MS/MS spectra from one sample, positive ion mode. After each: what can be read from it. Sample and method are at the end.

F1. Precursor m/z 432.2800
strong (>30%): 89.060 [C4H9O2+ (*CCOCCO)] 133.086 [C6H13O3+ (*CCOCCOCCO)] 415.253 [C18H39O10+ (NH3 lost)]
medium (5-30%): 72.081 177.112 [C8H17O4+ (*CCOCCOCCOCCO)] 179.104 179.136 179.172 179.180 186.124 214.119 221.138 [C10H21O5+ (*CCOCCOCCOCCOCCO)] 304.047 432.280 [precursor]
Which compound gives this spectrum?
Likely Nonaethylene glycol, OCCOCCOCCOCCOCCOCCOCCOCCOCCO (C18H38O10, [M+NH4]+). Estimated probability 0.83. Observed at 7.2 min.
Candidates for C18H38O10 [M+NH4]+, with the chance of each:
Nonaethylene glycol, OCCOCCOCCOCCOCCOCCOCCOCCOCCO 0.83
something else 0.17

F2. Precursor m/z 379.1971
strong (>30%): 120.081 [C8H10N+] 234.124 [C12H16N3O2+] 262.118 [C13H16N3O3+]
medium (5-30%): 72.081 [C4H10N+] 75.990 118.086 [C5H12NO2+] 130.065 [C9H8N+] 175.086 [C10H11N2O+] 179.139 [C7H19N2O3+] 179.175 179.184 217.097 [C12H13N2O2+] 265.154 [C14H21N2O3+] 304.049
What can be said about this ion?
Ion C18H27N4O5+, likely [M+H]+ of C18H26N4O5; structure open. Estimated probability 0.83. Observed at 7.1 min.
Candidates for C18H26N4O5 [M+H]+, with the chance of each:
Asn-Phe-Val, CC(C)C(NC(=O)C(Cc1ccccc1)NC(=O)C(N)CC(N)=O)C(=O)O 0.22
Phe-Asn-Val, CC(C)C(NC(=O)C(CC(N)=O)NC(=O)C(N)Cc1ccccc1)C(=O)O 0.10
CC(C)C(NC(=O)C(Cc1ccccc1)NC(=O)CNC(=O)CN)C(=O)O (in silico) 0.08
something else 0.60

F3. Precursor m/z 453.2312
strong (>30%): 453.231 [precursor]
medium (5-30%): 211.105 [C8H16N2NaO3+] 278.183 [C13H25N3NaO2+] 306.178 [C14H25N3NaO3+] 324.188 [C14H27N3NaO4+]
weak (<5%): 75.988 152.031 [C5H7NNaO3+] 170.042 [C5H9NNaO4+] 179.130 179.180 [C13H23+] 192.110 [C8H15N3NaO+] 225.272 304.047 407.225 [C18H32N4NaO5+ (CH2O2 lost)]
Annotation?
Ion formula probably C19H34N4NaO7+. Estimated probability 0.60. Observed at 7.1 min.

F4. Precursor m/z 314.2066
strong (>30%): 197.128 [C10H17N2O2+] 201.123 [C9H17N2O3+]
medium (5-30%): 56.050 [C3H6N+] 70.065 [C4H8N+] 84.081 [C5H10N+] 86.097 [C5H12N+] 98.096 [C6H12N+] 112.112 [C7H14N+] 141.138 [C8H17N2+] 155.118 [C8H15N2O+] 169.133 [C9H17N2O+] 179.168 296.175 314.206 [precursor]
Which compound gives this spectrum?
Ion C15H28N3O4+, likely [M+H]+ of C15H27N3O4; structure open. Estimated probability 0.76. Observed at 7.0 min.

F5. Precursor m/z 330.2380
strong (>30%): 72.081 [C4H10N+] 86.097 [C5H12N+] 185.164 [C10H21N2O+] 213.159 [C11H21N2O2+]
medium (5-30%): 231.170 [C11H23N2O3+ (C5H9NO lost)]
weak (<5%): 55.055 224.276
What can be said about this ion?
Ion C16H32N3O4+, likely [M+H]+ of C16H31N3O4; structure open. Estimated probability 0.99. Observed at 7.1 min.
Candidates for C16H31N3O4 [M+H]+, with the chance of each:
Leu-Val-Val, CC(C)CC(N)C(=O)NC(C(=O)NC(C(=O)O)C(C)C)C(C)C 0.11
Ile-Val-Val, CCC(C)C(N)C(=O)NC(C(=O)NC(C(=O)O)C(C)C)C(C)C 0.05
Val-Ile-Val, CCC(C)C(NC(=O)C(N)C(C)C)C(=O)NC(C(=O)O)C(C)C 0.05
Val-Leu-Val, CC(C)CC(NC(=O)C(N)C(C)C)C(=O)NC(C(=O)O)C(C)C 0.03
something else 0.76

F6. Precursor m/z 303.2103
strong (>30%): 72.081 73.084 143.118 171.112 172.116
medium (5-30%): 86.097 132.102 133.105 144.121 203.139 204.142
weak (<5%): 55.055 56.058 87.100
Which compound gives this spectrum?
Ion C14H28N3O4+, likely [M+H]+ of C14H27N3O4; structure open. What was isolated is the M+1 isotope of that ion. Estimated probability 0.91. Observed at 7.1 min.

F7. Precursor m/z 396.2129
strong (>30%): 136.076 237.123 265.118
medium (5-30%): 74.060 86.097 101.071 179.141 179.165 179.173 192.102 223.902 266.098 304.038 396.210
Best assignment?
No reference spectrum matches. No confident formula. Fragments with one fitting formula: 136.076 C8H10NO+, 101.071 C4H9N2O+, 86.097 C5H12N+, 74.060 C3H8NO+. Possible markers: 136.076 (tyrosine immonium). Observed at 7.2 min.

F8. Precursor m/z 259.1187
strong (>30%): 81.045 [C4H5N2+] 122.071 [C6H8N3+] 259.119 [precursor]
medium (5-30%): 241.108 [C13H13N4O+ (H2O lost)]
weak (<5%): 120.044 123.079 138.055 198.103
Which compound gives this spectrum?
Ion C13H15N4O2+, likely [M+H]+ of C13H14N4O2; structure open. Estimated probability 0.76. Observed at 7.2 min.
Candidates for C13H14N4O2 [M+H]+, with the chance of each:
Cc1ncc(CNc2ccc(C(=O)O)cc2)c(N)n1 (in silico) 0.15
something else 0.85

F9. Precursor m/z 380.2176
strong (>30%): 86.097 [C5H12N+] 120.081 [C8H10N+] 233.164 [C14H21N2O+] 261.159 [C15H21N2O2+]
medium (5-30%): 215.139 [C10H19N2O3+] 362.207 [C19H28N3O4+ (H2O lost)] 380.218 [precursor]
weak (<5%): 72.081 277.118
Identity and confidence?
[M+H]+ of C19H29N3O5; a weak lead is Leu-Phe-Thr, CC(C)CC(N)C(=O)NC(Cc1ccccc1)C(=O)NC(C(=O)O)C(C)O or something close to it. Likely class: Polypeptides. Estimated probability 0.52. Observed at 7.2 min.
Candidates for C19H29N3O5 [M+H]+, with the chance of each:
Ile-Phe-Thr, CCC(C)C(N)C(=O)NC(Cc1ccccc1)C(=O)NC(C(=O)O)C(C)O 0.22
Leu-Phe-Thr, CC(C)CC(N)C(=O)NC(Cc1ccccc1)C(=O)NC(C(=O)O)C(C)O 0.19
something else 0.59

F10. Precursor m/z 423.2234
strong (>30%): 136.076 [C8H10NO+] 181.097 [C9H13N2O2+] 292.128 [C14H18N3O4+]
medium (5-30%): 155.076 179.140 179.168 179.177 179.186 242.150 [C11H20N3O3+] 275.103 [C14H15N2O4+] 304.051 423.223 [precursor]
weak (<5%): 147.980 402.791
What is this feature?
[M+H]+ of C20H30N4O6; a weak lead is Tyr-Gln-Leu, CC(C)CC(NC(=O)C(CCC(N)=O)NC(=O)C(N)Cc1ccc(O)cc1)C(=O)O or something close to it. Likely class: Carboxylic acids and derivatives. Estimated probability 0.52. Observed at 7.3 min.
Candidates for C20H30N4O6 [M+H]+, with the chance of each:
Tyr-Gln-Leu, CC(C)CC(NC(=O)C(CCC(N)=O)NC(=O)C(N)Cc1ccc(O)cc1)C(=O)O 0.33
Tyr-Gln-Ile, CCC(C)C(NC(=O)C(CCC(N)=O)NC(=O)C(N)Cc1ccc(O)cc1)C(=O)O 0.11
something else 0.56

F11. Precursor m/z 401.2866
strong (>30%): 288.202 [C12H26N5O3+] 401.286 [precursor]
medium (5-30%): 70.065 [C4H8N+] 72.081 [C4H10N+] 86.097 [C5H12N+] 175.119 [C6H15N4O2+] 253.165 [C12H21N4O2+] 271.176 [C12H23N4O3+]
weak (<5%): 113.071 [C5H9N2O+] 115.086 [C5H11N2O+] 156.113 [C7H14N3O+] 171.149 229.154 [C11H21N2O3+] 270.192 [C12H24N5O2+]
Annotation?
[M+H]+ of C18H36N6O4; a weak lead is Ile-Arg-Leu, CCC(C)C(N)C(=O)NC(CCCN=C(N)N)C(=O)NC(CC(C)C)C(=O)O or something close to it. Estimated probability 0.52. Observed at 7.4 min.

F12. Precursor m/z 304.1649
strong (>30%): 144.081 [C10H10N+] 159.091 [C10H11N2+] 287.138 [C16H19N2O3+ (NH3 lost)]
medium (5-30%): 72.081 [C4H10N+] 116.070 [C5H10NO2+] 130.065 [C9H8N+] 132.081 [C9H10N+] 170.060 [C11H8NO+] 259.144 [C15H19N2O2+ (CH3NO lost)] 304.165 [precursor]
weak (<5%): 98.060 120.080 [C8H10N+] 127.086 179.189
Annotation?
[M+H]+ of C16H21N3O3; probably tryptophylvaline, CC(C)C(NC(=O)C(N)Cc1c[nH]c2ccccc12)C(=O)O or a near isomer. Likely class: Carboxylic acids and derivatives. Estimated probability 0.74. Observed at 7.1 min.
Candidates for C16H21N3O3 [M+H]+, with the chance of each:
tryptophylvaline, CC(C)C(NC(=O)C(N)Cc1c[nH]c2ccccc12)C(=O)O 0.74
something else 0.26

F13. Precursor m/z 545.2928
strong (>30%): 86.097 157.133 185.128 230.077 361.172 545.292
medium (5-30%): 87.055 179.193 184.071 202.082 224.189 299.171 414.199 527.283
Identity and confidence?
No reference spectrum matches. No confident formula. Losses from the precursor: H2O to 527.283. Fragments with one fitting formula: 157.133 C8H17N2O+, 87.055 C3H7N2O+, 86.097 C5H12N+. Observed at 7.3 min.

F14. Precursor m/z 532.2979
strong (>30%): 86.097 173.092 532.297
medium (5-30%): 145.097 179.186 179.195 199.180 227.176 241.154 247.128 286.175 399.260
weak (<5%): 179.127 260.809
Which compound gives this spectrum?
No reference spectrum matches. No confident formula. Fragments with one fitting formula: 173.092 C7H13N2O3+, 145.097 C6H13N2O2+, 86.097 C5H12N+. Possible markers: 86.097 (leucine or isoleucine immonium). Observed at 7.3 min.

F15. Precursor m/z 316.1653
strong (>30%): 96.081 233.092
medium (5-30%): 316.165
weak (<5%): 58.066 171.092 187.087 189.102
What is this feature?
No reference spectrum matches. Formula candidates: C17H22N3O3+ (82% of fragment height). If right, neutral C17H21N3O3, [M+H]+. If C17H22N3O3+: assigned ions: 233.092 C12H13N2O3+, 96.081 C6H10N+. Observed at 7.2 min.

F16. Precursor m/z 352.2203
strong (>30%): 136.076 [C8H10NO+] 352.220 [precursor]
medium (5-30%): 86.097 [C5H12N+] 132.102 [C6H14NO2+] 140.068 [C5H11NNaO2+] 189.123 [C8H17N2O3+] 193.097 [C10H13N2O2+] 221.092 253.152 [C11H22N2NaO3+ (C5H9NO lost)]
weak (<5%): 93.973 110.972 143.118 150.053 232.880
Annotation?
[M+Na]+ of C16H31N3O4; a weak lead is Val-Val-Ile, CCC(C)C(NC(=O)C(NC(=O)C(N)C(C)C)C(C)C)C(=O)O or something close to it. Another ion of the same compound would help confirm this. Estimated probability 0.52. Observed at 7.3 min.

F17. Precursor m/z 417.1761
strong (>30%): 70.065 [C4H8N+] 125.071 [C6H9N2O+] 284.139 [C16H18N3O2+] 417.176 [precursor]
medium (5-30%): 86.097 [C5H12N+] 159.091 [C10H11N2+] 256.144 [C15H18N3O+] 303.097 [C15H15N2O5+] 320.124 [C15H18N3O5+ (C5H7NO lost)]
weak (<5%): 116.070 144.080 [C10H10N+] 179.178 179.186 304.054
Annotation?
[M+H]+ of C20H24N4O6; probably O=C(O)CC(NC(=O)C(Cc1c[nH]c2ccccc12)NC(=O)C1CCCN1)C(=O)O or a near isomer. Estimated probability 0.71. Observed at 7.0 min.
Candidates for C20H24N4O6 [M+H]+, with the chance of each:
O=C(O)CC(NC(=O)C(Cc1c[nH]c2ccccc12)NC(=O)C1CCCN1)C(=O)O 0.71
something else 0.29

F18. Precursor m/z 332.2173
strong (>30%): 72.081 [C4H10N+] 74.060 [C3H8NO+] 86.097 [C5H12N+] 187.144 [C9H19N2O2+] 215.139 [C10H19N2O3+] 219.134 [C9H19N2O4+]
medium (5-30%): 118.086 [C5H12NO2+] 142.122 [C8H16NO+] 173.128 [C8H17N2O2+] 201.123 [C9H17N2O3+] 229.118 [C10H17N2O4+] 233.149 [C10H21N2O4+ (C5H9NO lost)] 314.207 [C15H28N3O4+ (H2O lost)] 332.218 [precursor]
What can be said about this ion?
[M+H]+ of C15H29N3O5; a weak lead is Ile-Thr-Val, CCC(C)C(N)C(=O)NC(C(=O)NC(C(=O)O)C(C)C)C(C)O or something close to it. Estimated probability 0.52. Observed at 7.1 min.
Candidates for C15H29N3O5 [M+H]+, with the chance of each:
Ile-Thr-Val, CCC(C)C(N)C(=O)NC(C(=O)NC(C(=O)O)C(C)C)C(C)O 0.41
Leu-Thr-Val, CC(C)CC(N)C(=O)NC(C(=O)NC(C(=O)O)C(C)C)C(C)O 0.07
something else 0.52

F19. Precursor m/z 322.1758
strong (>30%): 72.081 [C4H10N+] 166.086 [C9H12NO2+]
medium (5-30%): 55.055 [C4H7+] 120.081 [C8H10N+] 157.097 [C7H13N2O2+] 177.102 [C10H13N2O+] 223.107 [C11H15N2O3+ (C5H9NO lost)] 322.175 [precursor]
weak (<5%): 129.102 [C6H13N2O+]
Annotation?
[M+H]+ of C16H23N3O4; a weak lead is Val-Gly-Phe, CC(C)C(N)C(=O)NCC(=O)NC(Cc1ccccc1)C(=O)O or something close to it. Estimated probability 0.65. Observed at 7.3 min.
Candidates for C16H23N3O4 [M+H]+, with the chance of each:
Val-Gly-Phe, CC(C)C(N)C(=O)NCC(=O)NC(Cc1ccccc1)C(=O)O 0.65
something else 0.35

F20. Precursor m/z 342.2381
strong (>30%): 72.081 [C4H10N+] 86.097 [C5H12N+] 116.070 [C5H10NO2+] 199.180 [C11H23N2O+] 227.175 [C12H23N2O2+]
medium (5-30%): 70.066 [C4H8N+] 179.171
weak (<5%): 55.055 123.905 155.075 179.122 179.133 179.180 [C13H23+] 291.851
Identity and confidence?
[M+H]+ of C17H31N3O4; a weak lead is Ile-Ile-Pro, CCC(C)C(N)C(=O)NC(C(=O)N1CCCC1C(=O)O)C(C)CC or something close to it. Likely class: Carboxylic acids and derivatives. Estimated probability 0.52. Observed at 7.1 min.
Candidates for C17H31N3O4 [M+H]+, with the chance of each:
Ile-Ile-Pro, CCC(C)C(N)C(=O)NC(C(=O)N1CCCC1C(=O)O)C(C)CC 0.25
Ile-Leu-Pro, CCC(C)C(N)C(=O)NC(CC(C)C)C(=O)N1CCCC1C(=O)O 0.08
Leu-Ile-Pro, CCC(C)C(NC(=O)C(N)CC(C)C)C(=O)N1CCCC1C(=O)O 0.05
Leu-Leu-Pro, CC(C)CC(N)C(=O)NC(CC(C)C)C(=O)N1CCCC1C(=O)O 0.05
something else 0.57

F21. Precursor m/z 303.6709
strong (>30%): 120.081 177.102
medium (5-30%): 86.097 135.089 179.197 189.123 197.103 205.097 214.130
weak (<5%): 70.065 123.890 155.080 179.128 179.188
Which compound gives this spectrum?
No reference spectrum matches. No confident formula. Fragments with one fitting formula: 86.097 C5H12N+. Observed at 7.1 min.

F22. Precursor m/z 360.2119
strong (>30%): 70.065 [C4H8N+] 86.097 [C5H12N+] 183.149 [C10H19N2O+] 211.143 [C11H19N2O2+] 243.133 [C11H19N2O4+]
medium (5-30%): 72.081 [C4H10N+] 102.055 [C4H8NO2+] 116.070 [C5H10NO2+] 169.133 [C9H17N2O+] 183.113 [C9H15N2O2+] 215.138 [C10H19N2O3+] 229.118 [C10H17N2O4+] 247.112 247.129 [C10H19N2O5+]
Annotation?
Ion C16H30N3O6+, likely [M+H]+ of C16H29N3O6; structure open. Estimated probability 0.78. Observed at 7.0 min.
Candidates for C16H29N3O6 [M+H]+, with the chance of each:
Ile-Glu-Val, CCC(C)C(N)C(=O)NC(CCC(=O)O)C(=O)NC(C(=O)O)C(C)C 0.12
Leu-Glu-Val, CC(C)CC(N)C(=O)NC(CCC(=O)O)C(=O)NC(C(=O)O)C(C)C 0.10
Glu-Ile-Val, CCC(C)C(NC(=O)C(N)CCC(=O)O)C(=O)NC(C(=O)O)C(C)C 0.05
CCC(C)C(NC(=O)C1CCCN1)C(=O)NCC(=O)OCC(O)CO (in silico) 0.05
something else 0.68

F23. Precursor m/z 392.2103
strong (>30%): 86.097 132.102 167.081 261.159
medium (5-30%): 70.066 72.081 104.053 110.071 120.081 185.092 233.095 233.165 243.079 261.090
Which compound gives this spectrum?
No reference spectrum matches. No confident formula. Fragments with one fitting formula: 167.081 C8H11N2O2+, 132.102 C6H14NO2+, 120.081 C8H10N+, 110.071 C5H8N3+, 86.097 C5H12N+. Possible markers: 120.081 (phenylalanine immonium), 86.097 (leucine or isoleucine immonium). Observed at 7.2 min.

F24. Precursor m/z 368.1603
strong (>30%): 130.065 [C9H8N+] 144.081 [C10H10N+] 159.091 [C10H11N2+] 351.133 [C20H19N2O4+ (NH3 lost)]
medium (5-30%): 132.081 [C9H10N+] 136.076 [C8H10NO+] 162.055 [C9H8NO2+] 170.060 [C11H8NO+] 368.160 [precursor]
weak (<5%): 208.060 304.048 323.138
Annotation?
[M+H]+ of C20H21N3O4; probably Tryptophyltyrosine, NC(Cc1c[nH]c2ccccc12)C(=O)NC(Cc1ccc(O)cc1)C(=O)O or a near isomer. Estimated probability 0.71. Observed at 7.3 min.
Candidates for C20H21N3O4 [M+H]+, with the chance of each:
Tryptophyltyrosine, NC(Cc1c[nH]c2ccccc12)C(=O)NC(Cc1ccc(O)cc1)C(=O)O 0.71
YW dipeptide, NC(Cc1ccc(O)cc1)C(=O)NC(Cc1c[nH]c2ccccc12)C(=O)O 0.04
something else 0.25

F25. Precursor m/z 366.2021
strong (>30%): 136.076 [C8H10NO+] 207.113 [C11H15N2O2+] 235.107 [C12H15N2O3+]
medium (5-30%): 86.097 [C5H12N+] 132.102 [C6H14NO2+] 203.139 [C9H19N2O3+] 366.203 [precursor]
weak (<5%): 91.054 119.049 157.133 304.040
Annotation?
[M+H]+ of C18H27N3O5; a weak lead is Ala-Tyr-Leu, CC(C)CC(NC(=O)C(Cc1ccc(O)cc1)NC(=O)C(C)N)C(=O)O or something close to it. Estimated probability 0.52. Observed at 7.2 min.

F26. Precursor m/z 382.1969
strong (>30%): 110.071 [C5H8N3+] 136.076 [C8H10NO+] 219.134 [C9H19N2O4+] 251.102 [C12H15N2O4+] 251.150
medium (5-30%): 60.045 [C2H6NO+] 86.097 [C5H12N+] 132.102 [C6H14NO2+] 166.061 [C7H8N3O2+] 178.086 [C10H12NO2+] 223.107 [C11H15N2O3+] 223.155 269.160 382.196 [precursor]
Best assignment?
Ion formula probably C18H28N3O6+. Estimated probability 0.58. Observed at 7.3 min.
Candidates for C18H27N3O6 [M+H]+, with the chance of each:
Tyr-Ser-Leu, CC(C)CC(NC(=O)C(CO)NC(=O)C(N)Cc1ccc(O)cc1)C(=O)O 0.31
Tyr-Ser-Ile, CCC(C)C(NC(=O)C(CO)NC(=O)C(N)Cc1ccc(O)cc1)C(=O)O 0.07
Ser-Tyr-Leu, CC(C)CC(NC(=O)C(Cc1ccc(O)cc1)NC(=O)C(N)CO)C(=O)O 0.05
Ser-Tyr-Ile, CCC(C)C(NC(=O)C(Cc1ccc(O)cc1)NC(=O)C(N)CO)C(=O)O 0.04
something else 0.53

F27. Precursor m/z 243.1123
strong (>30%): 243.112 [precursor]
medium (5-30%): 84.081 [C5H10N+] 86.096 225.102 [C14H13N2O+ (H2O lost)]
weak (<5%): 65.930 69.045 [C3H5N2+] 70.071 84.044 [C4H6NO+] 93.923 111.997 132.101 154.176 181.923 197.128
Which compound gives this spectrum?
Ion C14H15N2O2+, likely [M+H]+ of C14H14N2O2; structure open. Estimated probability 0.89. Observed at 7.1 min.

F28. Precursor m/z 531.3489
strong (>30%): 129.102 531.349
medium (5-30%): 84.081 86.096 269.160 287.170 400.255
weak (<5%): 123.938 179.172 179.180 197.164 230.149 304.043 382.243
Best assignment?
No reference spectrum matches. Formula candidates: C24H47N6O7+ (68% of fragment height). Fragments with one fitting formula: 129.102 C6H13N2O+, 86.096 C5H12N+, 84.081 C5H10N+. Possible markers: 84.081 (lysine or pipecolate immonium). Observed at 7.0 min.

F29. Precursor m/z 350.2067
strong (>30%): 86.097 [C5H12N+] 120.081 [C8H10N+] 233.164 [C14H21N2O+] 261.159 [C15H21N2O2+ (C3H7NO2 lost)]
medium (5-30%): 203.139 [C9H19N2O3+] 350.206 [precursor]
weak (<5%): 69.070 225.952 304.049
Best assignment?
[M+H]+ of C18H27N3O4; a weak lead is Phe-Ile-Ala, CCC(C)C(NC(=O)C(N)Cc1ccccc1)C(=O)NC(C)C(=O)O or something close to it. Estimated probability 0.52. Observed at 7.1 min.
Candidates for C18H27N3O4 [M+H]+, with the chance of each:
Phe-Ile-Ala, CCC(C)C(NC(=O)C(N)Cc1ccccc1)C(=O)NC(C)C(=O)O 0.06
Leu-Phe-Ala, CC(C)CC(N)C(=O)NC(Cc1ccccc1)C(=O)NC(C)C(=O)O 0.06
Ile-Phe-Ala, CCC(C)C(N)C(=O)NC(Cc1ccccc1)C(=O)NC(C)C(=O)O 0.04
Phe-Ala-Ile, CCC(C)C(NC(=O)C(C)NC(=O)C(N)Cc1ccccc1)C(=O)O 0.03
something else 0.81

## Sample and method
Run type: pooled QC
Method: positive ionization, MS/MS, C18 HPLC-HRMS
Project: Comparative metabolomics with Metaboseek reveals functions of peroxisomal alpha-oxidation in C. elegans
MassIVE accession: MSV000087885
